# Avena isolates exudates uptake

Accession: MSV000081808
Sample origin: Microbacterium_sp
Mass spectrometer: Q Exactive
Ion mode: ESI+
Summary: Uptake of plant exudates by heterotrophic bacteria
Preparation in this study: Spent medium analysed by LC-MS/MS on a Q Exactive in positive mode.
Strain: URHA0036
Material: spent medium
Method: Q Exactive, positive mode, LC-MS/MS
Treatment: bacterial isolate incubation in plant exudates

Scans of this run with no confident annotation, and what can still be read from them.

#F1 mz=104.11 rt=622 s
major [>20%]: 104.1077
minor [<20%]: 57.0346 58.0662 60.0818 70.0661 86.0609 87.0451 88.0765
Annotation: Not annotated.

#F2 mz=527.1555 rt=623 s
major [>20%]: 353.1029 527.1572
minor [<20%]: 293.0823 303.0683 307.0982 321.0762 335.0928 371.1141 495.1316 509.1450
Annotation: No confident match or formula.

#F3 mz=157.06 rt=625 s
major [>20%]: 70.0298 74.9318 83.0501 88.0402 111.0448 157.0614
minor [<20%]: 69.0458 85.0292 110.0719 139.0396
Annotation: By mass alone: 111.0448 C6H7O2+, 88.0402 C3H6NO2+, 85.0292 C4H5O2+, 83.0501 C5H7O+.

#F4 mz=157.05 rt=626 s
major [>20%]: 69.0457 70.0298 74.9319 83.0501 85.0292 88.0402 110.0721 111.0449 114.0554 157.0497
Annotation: By mass alone: 111.0449 C6H7O2+, 88.0402 C3H6NO2+, 85.0292 C4H5O2+, 83.0501 C5H7O+.

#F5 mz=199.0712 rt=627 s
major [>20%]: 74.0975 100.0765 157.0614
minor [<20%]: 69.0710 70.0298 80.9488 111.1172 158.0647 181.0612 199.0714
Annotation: By mass alone: 157.0614 C6H9N2O3+, 100.0765 C5H10NO+, 74.0975 C4H12N+.

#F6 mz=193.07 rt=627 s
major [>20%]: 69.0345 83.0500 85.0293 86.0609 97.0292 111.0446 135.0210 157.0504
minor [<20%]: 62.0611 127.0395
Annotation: By mass alone: 127.0395 C6H7O3+, 86.0609 C4H8NO+, 85.0293 C4H5O2+, 83.0500 C5H7O+, 69.0345 C4H5O+.

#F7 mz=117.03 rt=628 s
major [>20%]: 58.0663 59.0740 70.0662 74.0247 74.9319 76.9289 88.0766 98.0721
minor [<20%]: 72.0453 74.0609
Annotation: By mass alone: 74.0247 C2H4NO2+.

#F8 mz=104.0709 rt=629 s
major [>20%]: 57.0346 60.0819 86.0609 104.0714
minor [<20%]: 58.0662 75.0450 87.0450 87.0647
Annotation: By mass alone: 86.0609 C4H8NO+.

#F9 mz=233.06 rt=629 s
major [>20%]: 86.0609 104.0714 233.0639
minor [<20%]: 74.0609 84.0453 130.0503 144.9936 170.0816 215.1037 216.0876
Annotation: By mass alone: 130.0503 C5H8NO3+, 104.0714 C4H10NO2+, 86.0609 C4H8NO+, 84.0453 C4H6NO+.

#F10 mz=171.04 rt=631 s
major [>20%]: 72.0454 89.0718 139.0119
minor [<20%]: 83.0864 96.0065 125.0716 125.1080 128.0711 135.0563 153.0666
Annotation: By mass alone: 72.0454 C3H6NO+.

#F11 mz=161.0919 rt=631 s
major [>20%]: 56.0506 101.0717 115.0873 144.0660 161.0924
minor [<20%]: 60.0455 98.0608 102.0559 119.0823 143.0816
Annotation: By mass alone: 144.0660 C6H10NO3+, 143.0816 C6H11N2O2+, 115.0873 C5H11N2O+, 102.0559 C4H8NO2+, 101.0717 C4H9N2O+.

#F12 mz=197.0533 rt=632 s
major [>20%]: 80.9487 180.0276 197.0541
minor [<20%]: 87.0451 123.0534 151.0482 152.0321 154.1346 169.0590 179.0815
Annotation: By mass alone: 87.0451 C4H7O2+.

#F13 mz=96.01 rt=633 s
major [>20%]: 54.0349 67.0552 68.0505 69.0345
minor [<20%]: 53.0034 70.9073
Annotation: No annotation.

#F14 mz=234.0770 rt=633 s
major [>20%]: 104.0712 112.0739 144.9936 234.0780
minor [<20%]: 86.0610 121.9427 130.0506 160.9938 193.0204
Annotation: By mass alone: 86.0610 C4H8NO+.

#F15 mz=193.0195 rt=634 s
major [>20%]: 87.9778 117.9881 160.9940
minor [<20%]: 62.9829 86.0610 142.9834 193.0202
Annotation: Likely inorganic or metal-containing ion. (p = 0.80)

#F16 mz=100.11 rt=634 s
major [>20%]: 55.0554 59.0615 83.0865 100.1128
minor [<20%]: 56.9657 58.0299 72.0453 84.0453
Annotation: No annotation.

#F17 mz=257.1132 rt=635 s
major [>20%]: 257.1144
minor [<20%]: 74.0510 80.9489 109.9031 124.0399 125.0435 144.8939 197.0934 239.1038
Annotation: By mass alone: 124.0399 C6H6NO2+.

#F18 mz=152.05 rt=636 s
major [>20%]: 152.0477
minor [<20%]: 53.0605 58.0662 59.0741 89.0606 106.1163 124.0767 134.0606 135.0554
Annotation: By mass alone: 89.0606 C4H9O2+.

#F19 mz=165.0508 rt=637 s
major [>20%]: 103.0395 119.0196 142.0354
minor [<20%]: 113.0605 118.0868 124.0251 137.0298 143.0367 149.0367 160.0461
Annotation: Likely magnesium adduct ion: MgC6H9N2O2+. (p = 0.52)

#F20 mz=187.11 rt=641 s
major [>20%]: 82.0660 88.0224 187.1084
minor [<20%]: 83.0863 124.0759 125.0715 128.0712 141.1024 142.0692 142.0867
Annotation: By mass alone: 142.0867 C7H12NO2+, 128.0712 C6H10NO2+, 83.0863 C6H11+, 82.0660 C5H8N+.

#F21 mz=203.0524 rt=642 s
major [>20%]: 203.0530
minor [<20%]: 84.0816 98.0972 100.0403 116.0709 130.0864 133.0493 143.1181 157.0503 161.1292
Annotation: No confident match or formula.

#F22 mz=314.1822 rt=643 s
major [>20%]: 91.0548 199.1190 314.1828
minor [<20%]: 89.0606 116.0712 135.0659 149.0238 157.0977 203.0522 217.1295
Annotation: By mass alone: 157.0977 C7H13N2O2+, 91.0548 C7H7+, 89.0606 C4H9O2+.

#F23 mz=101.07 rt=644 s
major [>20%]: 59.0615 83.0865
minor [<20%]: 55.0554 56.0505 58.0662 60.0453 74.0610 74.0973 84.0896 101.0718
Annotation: By mass alone: 74.0610 C3H8NO+, 60.0453 C2H6NO+.

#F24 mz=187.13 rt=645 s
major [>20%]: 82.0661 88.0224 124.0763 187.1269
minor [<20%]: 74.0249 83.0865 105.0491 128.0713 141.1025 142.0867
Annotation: By mass alone: 142.0867 C7H12NO2+.

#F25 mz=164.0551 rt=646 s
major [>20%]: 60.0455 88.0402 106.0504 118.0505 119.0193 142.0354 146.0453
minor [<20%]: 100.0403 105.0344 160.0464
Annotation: By mass alone: 118.0505 C4H8NO3+, 106.0504 C3H8NO3+, 100.0403 C4H6NO2+, 88.0402 C3H6NO2+.

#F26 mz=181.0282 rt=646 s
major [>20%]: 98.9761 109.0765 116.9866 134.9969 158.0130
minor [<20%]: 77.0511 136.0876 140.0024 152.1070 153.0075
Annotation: Likely calcium adduct ion: CaC6H9N2O2+. (p = 0.89)

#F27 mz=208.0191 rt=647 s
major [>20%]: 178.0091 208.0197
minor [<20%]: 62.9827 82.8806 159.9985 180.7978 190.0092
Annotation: Unassigned.

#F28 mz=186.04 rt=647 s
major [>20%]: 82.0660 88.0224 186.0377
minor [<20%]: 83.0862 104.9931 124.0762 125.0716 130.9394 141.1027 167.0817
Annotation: By mass alone: 82.0660 C5H8N+.

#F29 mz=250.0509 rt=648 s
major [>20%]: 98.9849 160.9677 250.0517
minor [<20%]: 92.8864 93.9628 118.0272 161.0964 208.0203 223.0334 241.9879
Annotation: Likely inorganic or metal-containing ion. (p = 0.80)

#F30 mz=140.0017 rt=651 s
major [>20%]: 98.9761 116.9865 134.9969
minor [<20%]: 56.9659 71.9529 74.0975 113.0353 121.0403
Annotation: Likely inorganic or metal-containing ion. (p = 0.80)

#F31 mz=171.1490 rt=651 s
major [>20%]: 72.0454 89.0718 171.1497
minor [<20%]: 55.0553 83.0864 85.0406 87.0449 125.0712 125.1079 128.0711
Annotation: By mass alone: 125.1079 C7H13N2+, 89.0718 C3H9N2O+, 85.0406 C3H5N2O+, 83.0864 C6H11+, 72.0454 C3H6NO+.

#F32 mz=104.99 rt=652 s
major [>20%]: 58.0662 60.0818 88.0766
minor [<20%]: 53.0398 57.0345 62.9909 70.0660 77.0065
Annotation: Unknown.

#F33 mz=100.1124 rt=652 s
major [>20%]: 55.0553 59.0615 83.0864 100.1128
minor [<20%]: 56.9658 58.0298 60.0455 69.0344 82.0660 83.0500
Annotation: By mass alone: 83.0864 C6H11+.

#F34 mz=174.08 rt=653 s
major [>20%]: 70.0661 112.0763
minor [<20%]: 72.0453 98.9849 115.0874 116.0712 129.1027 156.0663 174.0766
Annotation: By mass alone: 70.0661 C4H8N+.
